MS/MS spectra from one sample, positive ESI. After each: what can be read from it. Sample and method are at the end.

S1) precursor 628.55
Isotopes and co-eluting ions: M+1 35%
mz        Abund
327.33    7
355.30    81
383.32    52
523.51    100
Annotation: C37H74NO6+; most likely C37H70O6 as [M+NH4]+. No structure assigned. (p = 0.72). Elutes at 5199 s. CE 35.

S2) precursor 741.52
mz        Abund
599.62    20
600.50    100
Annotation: Tentatively the lipid PE 36:4 (C41H74NO8P, [M+H]+). The selected precursor is its M+1 isotope peak. (p = 0.63). Elutes at 5200 s. CE 35.

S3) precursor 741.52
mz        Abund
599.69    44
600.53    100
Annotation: Best ion formula, uncertain: C41H75NO8P+. The selected precursor is its M+1 isotope peak. (p = 0.67). Elutes at 5202 s. CE 35.

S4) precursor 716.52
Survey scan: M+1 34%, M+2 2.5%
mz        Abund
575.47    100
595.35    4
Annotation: Best ion formula, uncertain: C39H75NO8P+. (p = 0.52). Elutes at 5204 s. CE 35.

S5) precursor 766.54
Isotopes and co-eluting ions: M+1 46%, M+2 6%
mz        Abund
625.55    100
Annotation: Best ion formula, uncertain: C43H77NO8P+. This scan alone may not settle the call. (p = 0.79). Elutes at 5205 s. CE 35.

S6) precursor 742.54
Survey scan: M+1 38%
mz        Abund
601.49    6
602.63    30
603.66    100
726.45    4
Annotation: Best ion formula, uncertain: C41H77NO8P+. This scan alone may not settle the call. Elutes at 5205 s. CE 35.

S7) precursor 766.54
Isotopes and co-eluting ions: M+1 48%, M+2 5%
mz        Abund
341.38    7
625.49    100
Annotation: Best ion formula, uncertain: C43H77NO8P+. This scan alone may not settle the call. Elutes at 5207 s. CE 35.

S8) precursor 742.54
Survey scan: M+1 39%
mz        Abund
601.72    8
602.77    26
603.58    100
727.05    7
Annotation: Best ion formula, uncertain: C41H77NO8P+. This scan alone may not settle the call. Elutes at 5207 s. CE 35.

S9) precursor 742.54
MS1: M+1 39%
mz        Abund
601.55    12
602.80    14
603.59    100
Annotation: Best ion formula, uncertain: C41H77NO8P+. This scan alone may not settle the call. (p = 0.70). Elutes at 5209 s. CE 35.

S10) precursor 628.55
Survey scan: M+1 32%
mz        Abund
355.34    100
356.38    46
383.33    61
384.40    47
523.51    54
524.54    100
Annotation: Best ion formula, uncertain: C37H74NO6+. This scan alone may not settle the call. Elutes at 5209 s. CE 35.

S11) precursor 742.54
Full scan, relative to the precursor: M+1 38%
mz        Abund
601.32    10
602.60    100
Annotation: Best ion formula, uncertain: C41H77NO8P+. This scan alone may not settle the call. Elutes at 5210 s. CE 35.

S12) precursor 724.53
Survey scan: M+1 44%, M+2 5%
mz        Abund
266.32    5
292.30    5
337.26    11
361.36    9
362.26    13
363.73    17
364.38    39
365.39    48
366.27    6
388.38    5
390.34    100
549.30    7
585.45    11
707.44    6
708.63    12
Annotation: Best ion formula, uncertain: C41H75NO7P+. This ion alone may not settle the call. Elutes at 5211 s. CE 35.

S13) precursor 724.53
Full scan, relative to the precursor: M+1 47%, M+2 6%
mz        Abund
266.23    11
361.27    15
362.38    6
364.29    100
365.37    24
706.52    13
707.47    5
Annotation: Best ion formula, uncertain: C41H75NO7P+. This ion alone may not settle the call. (p = 0.67). Elutes at 5213 s. CE 35.

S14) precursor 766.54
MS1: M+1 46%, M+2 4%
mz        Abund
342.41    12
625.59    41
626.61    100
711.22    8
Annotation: Best ion formula, uncertain: C43H77NO8P+. This scan alone may not settle the call. Elutes at 5216 s. CE 35.

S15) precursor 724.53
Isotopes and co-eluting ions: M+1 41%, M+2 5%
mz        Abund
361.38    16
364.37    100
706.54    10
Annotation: Best ion formula, uncertain: C41H75NO7P+. This scan alone may not settle the call. (p = 0.73). Elutes at 5218 s. CE 35.

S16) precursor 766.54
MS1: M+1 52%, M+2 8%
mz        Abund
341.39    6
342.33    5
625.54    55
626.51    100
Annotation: Best ion formula, uncertain: C43H77NO8P+. This scan alone may not settle the call. Elutes at 5218 s. CE 35.

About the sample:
Listed for the study as a whole: food metagenome, blank sample
MS platform: LTQ-FT (Thermo Fisher Scientific)
Run details: food: Cheeses (processed); organism: food metagenome
Title: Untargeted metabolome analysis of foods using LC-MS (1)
